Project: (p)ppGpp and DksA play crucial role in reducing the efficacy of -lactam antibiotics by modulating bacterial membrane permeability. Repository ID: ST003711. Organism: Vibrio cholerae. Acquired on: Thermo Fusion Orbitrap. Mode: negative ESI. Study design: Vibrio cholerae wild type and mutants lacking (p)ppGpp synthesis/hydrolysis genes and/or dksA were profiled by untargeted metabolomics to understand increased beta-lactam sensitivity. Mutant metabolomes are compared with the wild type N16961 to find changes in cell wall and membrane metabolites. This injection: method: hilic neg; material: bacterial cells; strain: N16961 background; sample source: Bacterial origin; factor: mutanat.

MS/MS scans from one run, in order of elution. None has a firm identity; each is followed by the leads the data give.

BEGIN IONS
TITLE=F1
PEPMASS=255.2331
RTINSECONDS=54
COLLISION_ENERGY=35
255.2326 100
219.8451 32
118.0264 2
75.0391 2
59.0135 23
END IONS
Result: Tentative composition C16H31O2-. Possibly formed in the source.

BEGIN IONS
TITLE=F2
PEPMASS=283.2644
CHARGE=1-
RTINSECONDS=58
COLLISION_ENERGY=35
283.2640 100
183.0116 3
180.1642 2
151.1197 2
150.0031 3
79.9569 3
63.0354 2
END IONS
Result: Tentative composition C18H35O2-.

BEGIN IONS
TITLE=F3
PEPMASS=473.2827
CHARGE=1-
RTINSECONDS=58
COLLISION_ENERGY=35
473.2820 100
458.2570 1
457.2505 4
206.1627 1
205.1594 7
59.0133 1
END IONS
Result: Tentative composition C28H42O4P-. A better scan would help confirm this.
Ranked candidates for C28H43O4P [M-H]-: bis(3,5-ditert-butyl-4-hydroxyphenyl)phosphinic acid, CC(C)(C)c1cc(P(=O)(O)c2cc(C(C)(C)C)c(O)c(C(C)(C)C)c2)cc(C(C)(C)C)c1O 0.13; bis[2-(6-methylheptyl)phenyl] hydrogen phosphate, CC(C)CCCCCc1ccccc1OP(=O)(O)Oc1ccccc1CCCCCC(C)C 0.04; bis(2,6-dibutylphenyl) hydrogen phosphate, CCCCc1cccc(CCCC)c1OP(=O)(O)Oc1c(CCCC)cccc1CCCC 0.04; bis(3,5-dibutylphenyl) hydrogen phosphate, CCCCc1cc(CCCC)cc(OP(=O)(O)Oc2cc(CCCC)cc(CCCC)c2)c1 0.03; something else 0.76
Peaks: 205.1594 = C14H21O-; 457.2505 = C27H38O4P- (CH4 lost); 458.2570 = C27H39O4P-•; 473.2820 = C28H42O4P- precursor

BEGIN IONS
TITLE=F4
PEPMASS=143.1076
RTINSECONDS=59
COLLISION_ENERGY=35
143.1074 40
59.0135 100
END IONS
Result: C8H15O2-; most likely C8H16O2 as [M-H]-. No structure assigned.
Ranked candidates for C8H16O2 [M-H]-: Hexyl acetate, CCCCCCOC(C)=O 0.25; something else 0.75
Peaks: 59.0135 = C2H3O2- (C6H12 lost); 143.1074 = C8H15O2- precursor

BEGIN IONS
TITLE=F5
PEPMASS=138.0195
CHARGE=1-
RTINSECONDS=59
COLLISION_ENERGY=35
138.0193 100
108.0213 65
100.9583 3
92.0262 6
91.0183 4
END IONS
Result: C6H4NO3-; most likely C6H5NO3 as [M-H]-. No structure assigned.

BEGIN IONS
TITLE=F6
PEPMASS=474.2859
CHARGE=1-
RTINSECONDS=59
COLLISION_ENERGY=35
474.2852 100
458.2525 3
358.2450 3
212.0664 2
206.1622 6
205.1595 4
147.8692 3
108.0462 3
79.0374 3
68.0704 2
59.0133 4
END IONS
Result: Tentative composition C27H40NO6-. A better scan would help confirm this.

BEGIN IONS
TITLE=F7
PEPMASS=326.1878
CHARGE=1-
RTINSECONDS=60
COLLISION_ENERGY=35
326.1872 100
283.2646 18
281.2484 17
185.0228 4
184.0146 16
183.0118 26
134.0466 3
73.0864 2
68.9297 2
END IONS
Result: Composition C18H29O3S-; not identified further. The selected precursor is its M+1 isotope peak.

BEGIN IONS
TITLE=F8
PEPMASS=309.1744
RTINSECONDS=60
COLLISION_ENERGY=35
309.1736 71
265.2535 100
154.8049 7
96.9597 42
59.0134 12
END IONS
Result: Composition C14H29O5S-; not identified further. A better scan would help confirm this. The spectrum may be mixed.

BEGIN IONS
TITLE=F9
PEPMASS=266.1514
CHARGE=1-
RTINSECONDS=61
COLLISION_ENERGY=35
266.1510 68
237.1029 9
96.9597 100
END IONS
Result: Likely Dodecyl sulfate, CCCCCCCCCCCCOS(=O)(=O)O or a close isomer (C12H26O4S, [M-H]-). Likely class: Organic sulfuric acids and derivatives. The selected precursor is its M+1 isotope peak.

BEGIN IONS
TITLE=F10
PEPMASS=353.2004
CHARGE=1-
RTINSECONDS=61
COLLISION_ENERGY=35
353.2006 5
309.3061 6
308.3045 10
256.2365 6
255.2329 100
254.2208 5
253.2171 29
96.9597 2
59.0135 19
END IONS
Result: C16H33O6S-; most likely C14H30O4S as [M+CH3COO]-. No structure assigned. Likely class: Organic sulfuric acids and derivatives. Another ion of the same compound would help confirm this. The spectrum may be mixed.
Peaks: 59.0135 = C2H3O2-; 253.2171 = C16H29O2- (H4O4S lost); 255.2329 = C16H31O2- (H2O4S lost); 353.2006 = C16H33O6S- precursor

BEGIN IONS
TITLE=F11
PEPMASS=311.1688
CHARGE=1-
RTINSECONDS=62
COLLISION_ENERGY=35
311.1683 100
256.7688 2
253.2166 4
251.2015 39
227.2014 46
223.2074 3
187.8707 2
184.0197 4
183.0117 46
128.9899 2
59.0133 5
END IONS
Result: Tentative composition C17H27O3S-. The call may need more than this one scan. The spectrum may be mixed.
Peaks: 59.0133 = C2H3O2-; 183.0117 = C8H7O3S- (C9H20 lost); 251.2015 = C16H27O2- (COS lost); 311.1683 = C17H27O3S- precursor

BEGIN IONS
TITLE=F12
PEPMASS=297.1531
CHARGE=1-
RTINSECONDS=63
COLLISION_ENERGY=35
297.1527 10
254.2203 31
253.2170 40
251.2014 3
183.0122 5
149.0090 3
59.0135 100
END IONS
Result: C16H25O3S-; most likely C16H26O3S as [M-H]-. No structure assigned. Likely class: Benzene and substituted derivatives. A better scan would help confirm this. The spectrum may be mixed.
Ranked candidates for C16H26O3S [M-H]-: 4-decan-2-ylbenzenesulfonic acid, CCCCCCCCC(C)c1ccc(S(=O)(=O)O)cc1 0.08; 4-decan-3-ylbenzenesulfonic acid, CCCCCCCC(CC)c1ccc(S(=O)(=O)O)cc1 0.05; something else 0.87
Peaks: 59.0135 = C2H3O2-; 183.0122 = C8H7O3S- (C8H18 lost); 297.1527 = C16H25O3S- precursor

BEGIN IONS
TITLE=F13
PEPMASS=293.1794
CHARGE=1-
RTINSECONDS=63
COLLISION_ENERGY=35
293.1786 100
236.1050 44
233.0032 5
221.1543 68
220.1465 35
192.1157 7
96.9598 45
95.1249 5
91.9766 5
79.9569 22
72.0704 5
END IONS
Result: Composition C14H29O4S-; not identified further. Likely class: Organic sulfuric acids and derivatives. A better scan would help confirm this. The spectrum may be mixed.
Peaks: 96.9598 = HO4S- (C14H28 lost); 221.1543 = C14H21O2- (H8O2S lost); 293.1786 = C14H29O4S- precursor

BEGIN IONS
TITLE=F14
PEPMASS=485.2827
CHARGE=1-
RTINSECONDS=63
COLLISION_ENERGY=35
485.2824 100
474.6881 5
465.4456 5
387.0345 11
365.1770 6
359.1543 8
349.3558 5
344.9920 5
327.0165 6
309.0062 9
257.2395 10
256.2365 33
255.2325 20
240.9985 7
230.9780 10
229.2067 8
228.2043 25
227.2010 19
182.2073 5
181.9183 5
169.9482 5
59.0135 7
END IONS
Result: Tentative composition C29H42O4P-. A better scan would help confirm this.

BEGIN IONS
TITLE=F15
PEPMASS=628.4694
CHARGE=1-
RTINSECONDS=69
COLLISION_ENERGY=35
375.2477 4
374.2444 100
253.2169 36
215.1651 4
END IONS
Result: Formula candidates: C37H62N3O5-, score 0.62. If right, neutral C37H63N3O5, [M-H]-. If C37H62N3O5-: fragments: 374.2444 C21H32N3O3-, 253.2169 C16H29O2-. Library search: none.

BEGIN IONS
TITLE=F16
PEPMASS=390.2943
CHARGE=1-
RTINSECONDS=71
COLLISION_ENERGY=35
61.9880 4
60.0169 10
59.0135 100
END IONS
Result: Composition C21H41O6-; not identified further. The selected precursor is its M+1 isotope peak.

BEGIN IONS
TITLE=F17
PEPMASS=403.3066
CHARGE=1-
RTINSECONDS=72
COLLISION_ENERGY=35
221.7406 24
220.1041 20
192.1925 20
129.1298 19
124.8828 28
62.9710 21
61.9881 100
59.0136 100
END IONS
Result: Tentative composition C22H43O6-. A better scan would help confirm this. Much of the strong signal is not assigned to this ion.

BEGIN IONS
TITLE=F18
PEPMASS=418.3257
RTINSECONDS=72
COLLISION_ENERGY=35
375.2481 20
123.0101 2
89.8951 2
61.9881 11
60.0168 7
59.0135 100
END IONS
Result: Composition C23H45O6-; not identified further. The selected precursor is its M+1 isotope peak.

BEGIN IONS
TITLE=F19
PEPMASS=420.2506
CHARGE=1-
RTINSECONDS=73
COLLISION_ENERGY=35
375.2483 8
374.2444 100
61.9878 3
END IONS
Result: Tentative composition C22H34N3O5-. Likely class: Benzene and substituted derivatives.
Peaks: 374.2444 = C21H32N3O3- (CH2O2 lost)
